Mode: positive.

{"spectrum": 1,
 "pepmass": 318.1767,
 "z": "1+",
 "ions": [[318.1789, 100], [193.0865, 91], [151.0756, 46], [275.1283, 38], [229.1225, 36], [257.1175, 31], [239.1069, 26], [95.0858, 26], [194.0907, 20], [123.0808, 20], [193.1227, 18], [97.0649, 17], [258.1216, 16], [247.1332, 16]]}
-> Reads as calcium adduct ion (CaC12H30N4OS+). Confidence 0.50. Retention time: 5.3 min.

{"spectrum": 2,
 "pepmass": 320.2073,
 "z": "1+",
 "ions": [[251.1281, 100], [233.1176, 58], [301.1435, 38], [73.0652, 37, "C4H9O+"], [97.0650, 36, "C6H9O+"], [302.1476, 26], [99.0442, 21, "C5H7O2+"], [115.0757, 19, "C6H11O2+"], [113.0599, 17, "C6H9O2+"], [99.0806, 16, "C6H11O+"], [123.0806, 14], [101.0600, 14, "C5H9O2+"], [85.0648, 13, "C5H9O+"], [69.0703, 13, "C5H9+"]]}
-> Ion formula probably C15H30NO6+. Confidence 0.75. Retention time: 5.2 min.

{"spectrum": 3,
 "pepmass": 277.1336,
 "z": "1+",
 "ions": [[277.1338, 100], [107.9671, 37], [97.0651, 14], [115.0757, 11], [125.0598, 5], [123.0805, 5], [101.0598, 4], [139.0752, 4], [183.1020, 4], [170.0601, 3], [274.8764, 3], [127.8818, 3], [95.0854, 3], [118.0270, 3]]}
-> Ranked ion formulas (unconfirmed): C10H21N4O3S+ (86% of fragment height). Low-mass fragments fit 115.0757 C6H11O2+, 97.0651 C6H9O+, 95.0854 C7H11+. Retention time: 5.3 min.

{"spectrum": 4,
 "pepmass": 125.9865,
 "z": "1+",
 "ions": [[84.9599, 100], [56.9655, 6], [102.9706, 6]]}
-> Reads as calcium adduct ion (CaC3H4NO2+). Confidence 0.65. Retention time: 5.3 min.

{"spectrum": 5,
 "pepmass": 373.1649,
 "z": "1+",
 "ions": [[285.1489, 100, "C18H21O3+"], [243.1018, 18, "C15H15O3+"], [271.0965, 15, "C16H15O4+"], [286.1515, 13], [97.0649, 8, "C6H9O+"], [123.0806, 7], [74.0967, 6], [215.1065, 5, "C14H15O2+"], [275.1292, 5, "C16H19O4+"], [109.0650, 4], [99.0440, 4], [109.1012, 4], [169.0863, 4], [107.0854, 3]]}
-> Ion formula probably C21H25O6+. Confidence 0.81. Retention time: 5.3 min.

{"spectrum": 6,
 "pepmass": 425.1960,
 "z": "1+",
 "ions": [[337.1438, 100, "C21H21O4+"], [383.1489, 47, "C22H23O6+"], [338.1498, 17], [367.1175, 10, "C21H19O6+"], [352.1679, 9], [382.1424, 5], [384.1533, 5], [425.1964, 4, "precursor"], [107.9670, 4], [383.1948, 3], [339.1574, 3], [97.0649, 3], [336.1353, 3]]}
-> Ion formula probably C25H29O6+. Confidence 0.62. Retention time: 5.3 min.

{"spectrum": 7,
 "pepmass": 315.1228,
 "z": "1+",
 "ions": [[149.0601, 100, "C9H9O2+"], [150.0634, 15], [105.0337, 14, "C7H5O+"]]}
-> Likely Diethylene glycol dibenzoate, O=C(OCCOCCOC(=O)c1ccccc1)c1ccccc1 or a close isomer (C18H18O5, [M+H]+). Confidence 0.89. Retention time: 5.3 min.
Possible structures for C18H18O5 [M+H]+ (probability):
Diethylene glycol dibenzoate, O=C(OCCOCCOC(=O)c1ccccc1)c1ccccc1 (42%)
not listed (58%)

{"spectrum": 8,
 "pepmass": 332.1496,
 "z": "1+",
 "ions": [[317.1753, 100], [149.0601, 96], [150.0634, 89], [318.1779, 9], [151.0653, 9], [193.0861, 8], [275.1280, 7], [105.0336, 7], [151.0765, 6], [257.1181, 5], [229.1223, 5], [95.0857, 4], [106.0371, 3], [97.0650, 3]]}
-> Composition C18H22NO5+; not identified further. Some main peaks are unassigned, so the spectrum may be mixed. Retention time: 5.3 min.

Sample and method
Species: Homo sapiens
MS platform: Q Exactive
Material: tooth crown (enamel and dentin)
Method: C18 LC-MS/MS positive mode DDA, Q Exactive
Treatment: peroxymonosulfate bleaching
Data set: phase 3 300 human teeth samples
Tags: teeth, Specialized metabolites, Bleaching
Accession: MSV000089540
